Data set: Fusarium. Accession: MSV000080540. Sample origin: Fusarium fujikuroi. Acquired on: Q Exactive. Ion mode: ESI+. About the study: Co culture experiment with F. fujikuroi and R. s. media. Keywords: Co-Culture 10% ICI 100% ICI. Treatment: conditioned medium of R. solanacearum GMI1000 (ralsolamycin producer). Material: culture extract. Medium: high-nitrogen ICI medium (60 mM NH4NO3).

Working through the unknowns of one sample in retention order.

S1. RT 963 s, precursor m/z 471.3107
71.0865 35 C5H11+
73.0294 45 C3H5O2+
73.0658 4 C4H9O+
81.0708 6 C6H9+
83.0862 3
85.1020 24 C6H13+
87.0449 16 C4H7O2+
89.0606 26
95.0864 10 C7H11+
100.1130 11
107.0865 4 C8H11+
109.1017 6 C8H13+
115.0394 100 C5H7O3+
115.0760 5 C6H11O2+
116.0429 6
121.0653 26 C8H9O+
121.1015 4
123.1173 5 C9H15+
133.0864 18
135.1171 3
143.0708 10
147.0805 7 C10H11O+
149.1328 6 C11H17+
163.1481 4 C12H19+
165.0912 24 C10H13O2+
177.1122 5
205.1957 6 C15H25+
209.1175 7 C12H17O3+
247.1173 5
247.2058 7 C17H27O+
277.2162 5 C18H29O2+ loss of C11H14O3
291.2323 8 C19H31O2+ loss of C10H12O3
315.1802 9
469.3062 7
Annotation: Ion formula probably C29H43O5+. The call may need more than this one scan.

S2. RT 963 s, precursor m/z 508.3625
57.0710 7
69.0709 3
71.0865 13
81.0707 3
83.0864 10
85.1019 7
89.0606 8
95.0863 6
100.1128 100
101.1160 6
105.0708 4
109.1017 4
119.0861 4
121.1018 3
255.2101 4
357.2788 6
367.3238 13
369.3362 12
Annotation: Ranked ion formulas (unconfirmed): C29H50NO6+, score 0.77. If C29H50NO6+: main product ions: 369.3362 C23H45O3+, 357.2788 C24H37O2+, 109.1017 C8H13+, 100.1128 C6H14N+, 95.0863 C7H11+, 85.1019 C6H13+, 83.0864 C6H11+, 71.0865 C5H11+, 57.0710 C4H9+.

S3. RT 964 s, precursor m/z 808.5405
57.0710 8 C4H9+
59.0502 6 C3H7O+
67.0552 4 C5H7+
69.0707 3
71.0866 19 C5H11+
73.0294 7 C3H5O2+
81.0706 6 C6H9+
83.0863 4
85.1020 9 C6H13+
86.0609 21
87.0449 100 C4H7O2+
89.0606 10 C4H9O2+
91.0551 3
93.0705 3
95.0863 8 C7H11+
115.0395 9 C5H7O3+
121.0653 5 C8H9O+
131.0496 6 C9H7O+
131.0707 4 C6H11O3+
133.0865 5 C6H13O3+
135.0809 15 C9H11O+
147.0804 5 C10H11O+
167.0260 26
168.0290 5
169.0228 11
173.0967 7 C12H13O+
184.0734 6
185.0370 11
186.2212 4
187.0338 5
227.0835 26
228.0861 4
229.0806 11
247.2052 10
264.2683 5
291.2317 10 C19H31O2+
Annotation: Ion formula probably C41H78NO14+.

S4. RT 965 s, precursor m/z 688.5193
57.0710 14 C4H9+
59.0502 5 C3H7O+
69.0709 4
71.0865 22 C5H11+
73.0293 3
73.0658 8 C4H9O+
83.0862 4
85.1020 16 C6H13+
87.0449 9 C4H7O2+
89.0606 77 C4H9O2+
90.0638 4
91.0552 12 C7H7+
97.1018 3
100.1129 8
105.0706 14 C8H9+
117.0914 6 C6H13O2+
119.0860 100 C9H11+
121.0652 5 C8H9O+
133.0864 32 C6H13O3+
177.1126 9 C8H17O4+
Annotation: Tentatively CCCCCCCCCCCCOCCOCCOCCOCCOCCOCCOCCOCCOCCOCCOCCO or a related isomer (C34H70O12, [M+NH4]+). Likely class: Organooxygen compounds.
Candidates for C34H70O12 [M+NH4]+, with the chance of each: CCCCCCCCCCCCOCCOCCOCCOCCOCCOCCOCCOCCOCCOCCOCCO: 0.52 | something else: 0.48

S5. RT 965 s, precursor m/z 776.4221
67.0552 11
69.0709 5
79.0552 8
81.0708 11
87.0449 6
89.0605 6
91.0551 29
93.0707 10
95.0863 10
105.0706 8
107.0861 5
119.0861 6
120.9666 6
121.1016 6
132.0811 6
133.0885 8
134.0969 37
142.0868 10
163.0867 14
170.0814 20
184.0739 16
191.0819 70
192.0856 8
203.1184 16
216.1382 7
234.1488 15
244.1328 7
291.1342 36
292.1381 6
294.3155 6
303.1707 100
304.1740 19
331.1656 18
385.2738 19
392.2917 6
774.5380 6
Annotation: Small ions: 142.0868 C7H12NO2+, 134.0969 C9H12N+, 132.0811 C9H10N+, 121.1016 C9H13+, 119.0861 C9H11+, 107.0861 C8H11+, 105.0706 C8H9+, 95.0863 C7H11+, 93.0707 C7H9+, 91.0551 C7H7+, 89.0605 C4H9O2+, 87.0449 C4H7O2+, 81.0708 C6H9+, 79.0552 C6H7+.

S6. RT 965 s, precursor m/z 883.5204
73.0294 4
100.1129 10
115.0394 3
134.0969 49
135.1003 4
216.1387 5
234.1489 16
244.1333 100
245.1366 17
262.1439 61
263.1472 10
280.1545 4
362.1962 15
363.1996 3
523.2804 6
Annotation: Small ions: 134.0969 C9H12N+, 100.1129 C6H14N+.

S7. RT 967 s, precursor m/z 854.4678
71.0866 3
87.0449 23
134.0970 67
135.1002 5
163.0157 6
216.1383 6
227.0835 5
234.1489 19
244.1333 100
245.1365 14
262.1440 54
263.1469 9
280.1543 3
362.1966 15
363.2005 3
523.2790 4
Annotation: Small ions: 134.0970 C9H12N+, 87.0449 C4H7O2+.

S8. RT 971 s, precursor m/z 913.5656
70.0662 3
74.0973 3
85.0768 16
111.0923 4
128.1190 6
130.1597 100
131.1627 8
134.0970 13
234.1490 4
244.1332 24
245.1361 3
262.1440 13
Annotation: Small ions: 134.0970 C9H12N+, 130.1597 C8H20N+, 85.0768 C4H9N2+.

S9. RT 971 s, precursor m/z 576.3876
76.0403 59 C2H6NO2+
81.0709 7 C6H9+
107.0862 8 C8H11+
109.1017 8 C8H13+
121.1017 8 C9H13+
125.0965 6 C8H13O+
132.1023 100 C6H14NO2+
135.1173 14 C10H15+
147.1172 9 C11H15+
149.1329 9 C11H17+
161.1326 13 C12H17+
175.1486 8 C13H19+
177.1278 6 C12H17O+
201.1642 11 C15H21+
203.1434 10 C14H19O+
211.1486 13 C16H19+
213.1645 7 C16H21+
214.1440 17 C11H20NO3+
215.1797 25 C16H23+
217.1590 8 C15H21O+
225.1638 10 C17H21+
227.1794 9 C17H23+
229.1590 20 C16H21O+
229.1940 10
239.1797 9 C18H23+
243.1741 9 C17H23O+
243.2107 7 C18H27+
257.1901 8 C18H25O+
297.2220 7 C21H29O+
321.2579 50 C24H33+
322.2627 17
339.2685 88 C24H35O+
340.2719 21
414.2999 9
470.3632 48 C30H48NO3+ loss of C3H6O4
471.3662 15
Annotation: Ion formula probably C33H54NO7+. This ion alone may not settle the call.

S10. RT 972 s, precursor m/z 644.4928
57.0710 20 C4H9+
59.0504 8
71.0866 23 C5H11+
73.0658 9 C4H9O+
85.1020 19 C6H13+
87.0449 11 C4H7O2+
89.0606 100 C4H9O2+
90.0639 3
99.1179 3
105.0704 3
117.0916 8 C6H13O2+
133.0864 35 C6H13O3+
177.1124 9 C8H17O4+
558.3552 7
Annotation: Tentatively CCCCCCCCCCCCOCCOCCOCCOCCOCCOCCOCCOCCOCCOCCO or a related isomer (C32H66O11, [M+NH4]+).
Candidates for C32H66O11 [M+NH4]+, with the chance of each: CCCCCCCCCCCCOCCOCCOCCOCCOCCOCCOCCOCCOCCOCCO: 0.53 | something else: 0.47

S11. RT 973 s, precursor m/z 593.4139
59.0502 9 C3H7O+
73.0294 9 C3H5O2+
76.0403 30 C2H6NO2+
87.0450 11 C4H7O2+
89.0606 13
95.0862 5 C7H11+
105.0707 15 C8H9+
109.1016 6 C8H13+
115.0757 6 C6H11O2+
132.1024 70 C6H14NO2+
133.0863 6
135.1172 8 C10H15+
147.1172 7 C11H15+
149.1329 5 C11H17+
161.1326 6 C12H17+
175.1483 5 C13H19+
201.1642 6 C15H21+
211.1484 8 C16H19+
214.1447 10 C11H20NO3+
215.1792 15 C16H23+
229.1590 13 C16H21O+
239.1785 5
297.2216 5 C21H29O+
309.3262 17 C20H41N2+
310.3101 69
311.3138 16
321.2580 37 C24H33+
322.2652 10
327.3372 13 C20H43N2O+
339.2686 69 C24H35O+
340.2722 18
357.2801 11 C24H37O2+
396.2899 7
414.2997 8
470.3631 100 C30H48NO3+ loss of C3H9NO4
471.3671 32
Annotation: Ion C33H57N2O7+, likely [M+NH4]+ of C33H53NO7; structure open.

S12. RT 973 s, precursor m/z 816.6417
86.0973 4 C5H12N+
89.0606 4
120.9665 4
134.0970 11 C9H12N+
164.0083 3
184.0739 100 C5H15NO4P+
185.0775 6
234.1495 3
244.1334 19 C15H18NO2+
245.1364 4
262.1439 10 C15H20NO3+
362.1966 3
Annotation: Probably PC 38:1, C46H90NO8P, as [M+H]+.

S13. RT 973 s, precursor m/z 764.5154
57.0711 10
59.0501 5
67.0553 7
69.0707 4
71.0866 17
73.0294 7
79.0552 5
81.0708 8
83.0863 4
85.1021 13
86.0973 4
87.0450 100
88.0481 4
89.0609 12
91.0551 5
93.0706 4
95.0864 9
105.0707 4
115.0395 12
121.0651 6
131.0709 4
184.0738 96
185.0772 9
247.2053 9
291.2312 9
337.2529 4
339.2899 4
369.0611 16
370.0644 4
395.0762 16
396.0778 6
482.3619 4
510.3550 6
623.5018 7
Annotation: Small ions: 121.0651 C8H9O+, 115.0395 C5H7O3+, 95.0864 C7H11+, 87.0450 C4H7O2+, 85.1021 C6H13+, 81.0708 C6H9+, 73.0294 C3H5O2+.

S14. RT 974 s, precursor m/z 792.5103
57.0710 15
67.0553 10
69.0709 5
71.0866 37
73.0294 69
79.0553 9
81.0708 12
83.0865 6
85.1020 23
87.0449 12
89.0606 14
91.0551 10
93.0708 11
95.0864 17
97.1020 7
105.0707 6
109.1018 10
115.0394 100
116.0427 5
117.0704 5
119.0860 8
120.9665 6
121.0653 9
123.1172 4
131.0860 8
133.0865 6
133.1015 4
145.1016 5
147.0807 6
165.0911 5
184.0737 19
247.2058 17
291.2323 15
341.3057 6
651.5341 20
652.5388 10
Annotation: Small ions: 145.1016 C11H13+, 133.0865 C6H13O3+, 131.0860 C10H11+, 121.0653 C8H9O+, 119.0860 C9H11+, 117.0704 C9H9+, 115.0394 C5H7O3+, 109.1018 C8H13+, 105.0707 C8H9+, 97.1020 C7H13+, 95.0864 C7H11+, 93.0708 C7H9+, 91.0551 C7H7+, 89.0606 C4H9O2+, 87.0449 C4H7O2+, 85.1020 C6H13+, 83.0865 C6H11+, 81.0708 C6H9+.

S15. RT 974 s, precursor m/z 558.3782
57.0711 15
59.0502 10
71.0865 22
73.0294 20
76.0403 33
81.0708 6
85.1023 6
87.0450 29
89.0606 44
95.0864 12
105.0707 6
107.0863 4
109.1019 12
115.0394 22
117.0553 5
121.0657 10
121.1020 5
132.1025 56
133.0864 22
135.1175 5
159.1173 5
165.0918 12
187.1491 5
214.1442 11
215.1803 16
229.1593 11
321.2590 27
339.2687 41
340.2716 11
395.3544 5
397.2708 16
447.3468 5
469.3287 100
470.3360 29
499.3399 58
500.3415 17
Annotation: Small ions: 159.1173 C12H15+, 135.1175 C10H15+, 133.0864 C6H13O3+, 132.1025 C6H14NO2+, 121.1020 C9H13+, 121.0657 C8H9O+, 115.0394 C5H7O3+, 109.1019 C8H13+, 105.0707 C8H9+, 95.0864 C7H11+, 89.0606 C4H9O2+, 87.0450 C4H7O2+, 81.0708 C6H9+.

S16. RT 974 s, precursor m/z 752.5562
57.0710 15 C4H9+
67.0552 17 C5H7+
69.0345 11 C4H5O+
69.0709 15 C5H9+
71.0866 18 C5H11+
73.0294 44 C3H5O2+
79.0551 12 C6H7+
81.0709 26 C6H9+
83.0864 17 C6H11+
85.1021 14 C6H13+
89.0605 10
93.0707 15 C7H9+
95.0864 26 C7H11+
97.0656 14 C6H9O+
97.1020 11 C7H13+
107.0862 14 C8H11+
109.1018 12 C8H13+
120.9666 51
121.1017 18 C9H13+
134.0971 19 C9H12N+
135.0810 100 C9H11O+
135.1172 13 C10H15+
164.0085 50 C2H8NNaO4P+
209.1174 13 C12H17O3+
227.0835 62
229.0806 12
244.1332 22 C15H18NO2+
262.1447 12 C15H20NO3+
265.1798 20 C16H25O3+
279.2685 10 C19H35O+
307.3000 19 C21H39O+
325.1802 18 C21H25O3+
389.3062 9 C25H41O3+
441.2381 11 C21H39NaO6P+
511.2249 12
709.5128 11
Annotation: A weak lead: PE O-36:2, C41H80NO7P, [M+Na]+. This scan alone may not settle the call.
